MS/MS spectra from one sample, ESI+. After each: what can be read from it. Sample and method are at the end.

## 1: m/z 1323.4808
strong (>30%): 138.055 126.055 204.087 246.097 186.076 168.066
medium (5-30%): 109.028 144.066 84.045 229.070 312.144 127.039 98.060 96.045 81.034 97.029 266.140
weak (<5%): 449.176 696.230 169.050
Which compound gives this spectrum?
Fragments with one fitting formula: 168.066 C8H10NO3+, 144.066 C6H10NO3+, 138.055 C7H8NO2+, 127.039 C6H7O3+, 126.055 C6H8NO2+, 109.028 C6H5O2+, 98.060 C5H8NO+, 97.029 C5H5O2+, 96.045 C5H6NO+, 84.045 C4H6NO+, 81.034 C5H5O+. Often a marker: 84.045 (glutamate or glutamine fragment); isomers are possible. It comes off at 3.3 min.

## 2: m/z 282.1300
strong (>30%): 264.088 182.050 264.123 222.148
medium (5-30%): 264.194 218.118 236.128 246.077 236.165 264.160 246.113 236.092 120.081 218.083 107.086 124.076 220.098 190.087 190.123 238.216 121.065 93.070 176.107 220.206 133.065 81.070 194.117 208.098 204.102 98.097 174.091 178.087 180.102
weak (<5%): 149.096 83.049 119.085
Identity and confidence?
Fragments with one fitting formula: 124.076 C7H10NO+, 120.081 C8H10N+, 107.086 C8H11+, 98.097 C6H12N+, 93.070 C7H9+, 81.070 C6H9+. It comes off at 3.3 min.

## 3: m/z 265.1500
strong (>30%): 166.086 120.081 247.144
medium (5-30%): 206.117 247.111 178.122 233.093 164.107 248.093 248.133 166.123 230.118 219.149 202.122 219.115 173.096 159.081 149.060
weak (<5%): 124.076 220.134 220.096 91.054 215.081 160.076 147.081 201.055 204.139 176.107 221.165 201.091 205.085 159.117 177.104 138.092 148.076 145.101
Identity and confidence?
Fragments with one fitting formula: 120.081 C8H10N+. Often a marker: 120.081 (phenylalanine immonium); isomers are possible. It comes off at 3.3 min.

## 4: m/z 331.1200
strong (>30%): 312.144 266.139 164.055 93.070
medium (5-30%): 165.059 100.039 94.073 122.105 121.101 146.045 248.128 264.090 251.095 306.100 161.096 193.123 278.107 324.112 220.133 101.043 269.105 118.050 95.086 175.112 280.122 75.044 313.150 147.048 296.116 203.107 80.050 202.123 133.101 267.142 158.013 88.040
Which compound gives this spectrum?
Fragments with one fitting formula: 118.050 C4H8NO3+, 100.039 C4H6NO2+, 95.086 C7H11+, 93.070 C7H9+, 88.040 C3H6NO2+, 80.050 C5H6N+, 75.044 C3H7O2+. It comes off at 3.3 min.

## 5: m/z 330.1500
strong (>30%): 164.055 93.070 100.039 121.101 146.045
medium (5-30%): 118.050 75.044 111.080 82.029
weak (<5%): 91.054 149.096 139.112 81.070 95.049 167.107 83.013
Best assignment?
Fragments with one fitting formula: 146.045 C5H8NO4+, 118.050 C4H8NO3+, 111.080 C7H11O+, 100.039 C4H6NO2+, 93.070 C7H9+, 82.029 C4H4NO+, 75.044 C3H7O2+. It comes off at 3.3 min.

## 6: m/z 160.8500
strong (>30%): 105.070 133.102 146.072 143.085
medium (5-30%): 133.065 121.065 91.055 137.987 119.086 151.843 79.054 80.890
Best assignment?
Unknown. It comes off at 3.4 min.

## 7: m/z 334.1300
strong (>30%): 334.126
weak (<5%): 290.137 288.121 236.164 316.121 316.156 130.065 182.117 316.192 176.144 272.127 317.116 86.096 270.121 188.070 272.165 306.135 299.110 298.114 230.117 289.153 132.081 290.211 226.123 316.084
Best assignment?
Neutral losses: CO to 306.135. Fragments with one fitting formula: 130.065 C9H8N+, 86.096 C5H12N+. Often a marker: 130.065 (indole methylene), 86.096 (leucine or isoleucine immonium); isomers are possible. It comes off at 3.4 min.

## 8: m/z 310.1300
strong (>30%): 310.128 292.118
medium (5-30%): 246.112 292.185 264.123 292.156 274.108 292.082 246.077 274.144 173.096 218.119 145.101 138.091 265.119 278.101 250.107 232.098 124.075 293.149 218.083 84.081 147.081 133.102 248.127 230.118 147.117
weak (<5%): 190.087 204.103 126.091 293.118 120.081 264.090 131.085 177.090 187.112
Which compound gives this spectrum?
C15H20NO6+; most likely C15H19NO6 as [M+H]+. No structure assigned. It comes off at 3.4 min.
Annotated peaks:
  84.081 = C5H10N+
  120.081 = C8H10N+ (C7H10O6 lost)
  124.075 = C7H10NO+ (C8H10O5 lost)
  126.091 = C7H12NO+ (C8H8O5 lost)
  131.085 = C10H11+ (C5H9NO6 lost)
  138.091 = C8H12NO+ (C7H8O5 lost)
  147.081 = C10H11O+ (C5H9NO5 lost)
  147.117 = C11H15+ (C4H5NO6 lost)
  173.096 = C12H13O+ (C3H7NO5 lost)
  177.090 = C11H13O2+ (C4H7NO4 lost)
  187.112 = C13H15O+ (C2H5NO5 lost)
  190.087 = C11H12NO2+ (C4H8O4 lost)
  218.119 = C13H16NO2+ (C2H4O4 lost)
  230.118 = C14H16NO2+ (CH4O4 lost)
  232.098 = C13H14NO3+ (C2H6O3 lost)
  246.077 = C13H12NO4+ (C2H8O2 lost)
  246.112 = C14H16NO3+ (CH2O2 + H2O lost)
  250.107 = C13H16NO4+ (C2H4O2 lost)
  264.123 = C14H18NO4+ (CH2O2 lost)
  274.108 = C15H16NO4+ (2 H2O lost)
  292.118 = C15H18NO5+ (H2O lost)
  310.128 = C15H20NO6+ (precursor)

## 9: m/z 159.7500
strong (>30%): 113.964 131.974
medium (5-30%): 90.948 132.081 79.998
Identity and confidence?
Likely inorganic or metal-containing ion. It comes off at 3.4 min.

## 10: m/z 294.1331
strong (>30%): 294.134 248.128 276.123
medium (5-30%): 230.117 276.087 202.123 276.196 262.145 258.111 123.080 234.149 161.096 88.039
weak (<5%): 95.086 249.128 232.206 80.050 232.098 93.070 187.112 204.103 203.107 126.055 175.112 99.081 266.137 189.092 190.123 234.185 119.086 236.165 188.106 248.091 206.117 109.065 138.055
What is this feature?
The ion is C15H20NO5+. It comes off at 3.4 min.
Chance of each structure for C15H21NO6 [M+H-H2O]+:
  Domoic acid, CC(=CC=CC(C)C(=O)O)C1CNC(C(=O)O)C1CC(=O)O: 0.24
  other: 0.76
Annotated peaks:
  80.050 = C5H6N+
  88.039 = C3H6NO2+
  93.070 = C7H9+
  95.086 = C7H11+ (C8H9NO5 lost)
  99.081 = C6H11O+ (C9H9NO4 lost)
  109.065 = C7H9O+ (C8H11NO4 lost)
  119.086 = C9H11+ (C6H9NO5 lost)
  123.080 = C8H11O+ (C7H9NO4 lost)
  126.055 = C6H8NO2+ (C9H12O3 lost)
  138.055 = C7H8NO2+ (C8H12O3 lost)
  161.096 = C11H13O+ (C4H7NO4 lost)
  175.112 = C12H15O+ (C3H5NO4 lost)
  187.112 = C13H15O+ (C2H5NO4 lost)
  188.106 = C12H14NO+ (C3H6O4 lost)
  189.092 = C12H13O2+ (C3H7NO3 lost)
  190.123 = C12H16NO+ (C3H4O4 lost)
  202.123 = C13H16NO+ (C2H4O4 lost)
  203.107 = C13H15O2+ (C2H5NO3 lost)
  204.103 = C12H14NO2+ (C3H6O3 lost)
  206.117 = C12H16NO2+ (C3H4O3 lost)
  230.117 = C14H16NO2+ (CH2O2 + H2O lost)
  232.098 = C13H14NO3+ (C2H6O2 lost)
  248.091 = C13H14NO4+ (C2H6O lost)
  248.128 = C14H18NO3+ (CH2O2 lost)
  276.123 = C15H18NO4+ (H2O lost)
  294.134 = C15H20NO5+ (precursor)

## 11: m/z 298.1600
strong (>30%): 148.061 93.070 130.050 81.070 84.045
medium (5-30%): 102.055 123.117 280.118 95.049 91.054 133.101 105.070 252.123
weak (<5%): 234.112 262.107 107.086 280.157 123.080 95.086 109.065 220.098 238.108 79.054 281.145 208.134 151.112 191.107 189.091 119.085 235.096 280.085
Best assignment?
Fragments with one fitting formula: 148.061 C5H10NO4+, 123.117 C9H15+, 105.070 C8H9+, 102.055 C4H8NO2+, 95.049 C6H7O+, 93.070 C7H9+, 91.054 C7H7+, 84.045 C4H6NO+, 81.070 C6H9+. Often a marker: 84.045 (glutamate or glutamine fragment); isomers are possible. It comes off at 3.6 min.

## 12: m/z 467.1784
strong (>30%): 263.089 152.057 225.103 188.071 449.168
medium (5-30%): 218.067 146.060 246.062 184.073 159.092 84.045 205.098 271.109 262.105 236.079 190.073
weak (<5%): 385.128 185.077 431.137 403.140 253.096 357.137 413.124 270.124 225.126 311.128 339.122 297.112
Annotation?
C21H23N8O5+; most likely C21H22N8O5 as [M+H]+. No structure assigned. Likely class: Carboxylic acids and derivatives. It comes off at 3.7 min.
Annotated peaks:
  84.045 = C4H6NO+
  146.060 = C9H8NO+
  152.057 = C5H6N5O+
  159.092 = C10H11N2+
  184.073 = C9H12O4+•
  188.071 = C11H10NO2+
  205.098 = C11H13N2O2+
  218.067 = C9H8N5O2+
  225.103 = C14H13N2O+
  236.079 = C9H10N5O3+
  246.062 = C10H8N5O3+
  262.105 = C10H12N7O2+
  263.089 = C10H11N6O3+
  271.109 = C15H15N2O3+ (C6H8N6O2 lost)
  449.168 = C21H21N8O4+ (H2O lost)

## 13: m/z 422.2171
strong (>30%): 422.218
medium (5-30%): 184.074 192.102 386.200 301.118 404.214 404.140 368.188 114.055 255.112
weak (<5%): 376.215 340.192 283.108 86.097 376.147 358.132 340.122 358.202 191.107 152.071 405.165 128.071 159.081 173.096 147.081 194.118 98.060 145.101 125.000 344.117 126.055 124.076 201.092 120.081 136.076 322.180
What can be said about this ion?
Neutral losses: CH2O2 + H2O to 358.202. Fragments with one fitting formula: 152.071 C8H10NO2+, 136.076 C8H10NO+, 128.071 C6H10NO2+, 126.055 C6H8NO2+, 124.076 C7H10NO+, 120.081 C8H10N+, 114.055 C5H8NO2+, 98.060 C5H8NO+, 86.097 C5H12N+. It comes off at 3.7 min.

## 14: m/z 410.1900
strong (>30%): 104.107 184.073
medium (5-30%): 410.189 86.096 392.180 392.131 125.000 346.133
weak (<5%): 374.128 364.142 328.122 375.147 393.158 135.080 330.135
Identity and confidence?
Neutral losses: H2O to 392.180. Fragments with one fitting formula: 104.107 C5H14NO+, 86.096 C5H12N+. Often a marker: 104.107 (choline); isomers are possible. Candidate ion formulas, none certain: C17H29N3NaO7+ (61% of fragment height). It comes off at 3.9 min.

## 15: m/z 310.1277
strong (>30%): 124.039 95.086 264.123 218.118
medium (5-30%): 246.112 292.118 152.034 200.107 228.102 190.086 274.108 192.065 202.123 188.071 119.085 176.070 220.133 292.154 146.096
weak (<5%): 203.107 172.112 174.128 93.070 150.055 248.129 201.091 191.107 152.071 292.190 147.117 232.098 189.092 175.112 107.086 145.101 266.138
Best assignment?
Probably not a sample metabolite as such: calcium adduct ion, CaC12H25NO4Na+. It comes off at 3.9 min.

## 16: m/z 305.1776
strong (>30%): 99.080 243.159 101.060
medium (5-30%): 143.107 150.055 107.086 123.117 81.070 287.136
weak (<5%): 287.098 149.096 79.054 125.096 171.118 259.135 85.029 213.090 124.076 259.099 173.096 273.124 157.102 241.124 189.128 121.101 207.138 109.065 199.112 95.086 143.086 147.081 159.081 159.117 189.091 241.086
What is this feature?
Candidate ion formulas, none certain: C15H29O4S+ (73% of fragment height). Top candidate: [M+H]+ of C15H28O4S. If C15H29O4S+: fragments: 243.159 C13H23O4+, 149.096 C10H13O+, 143.107 C8H15O2+, 123.117 C9H15+, 107.086 C8H11+, 101.060 C5H9O2+, 99.080 C6H11O+, 81.070 C6H9+, 79.054 C6H7+. It comes off at 3.9 min.

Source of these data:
Source given for the study: environmental samples
Mass spectrometer: Q Exactive
Method: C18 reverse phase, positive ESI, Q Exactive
Material: seawater dissolved organic matter
Extract: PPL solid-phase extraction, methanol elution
Latitude and longitude as deposited: 34.85 N, 121.58 W
Title: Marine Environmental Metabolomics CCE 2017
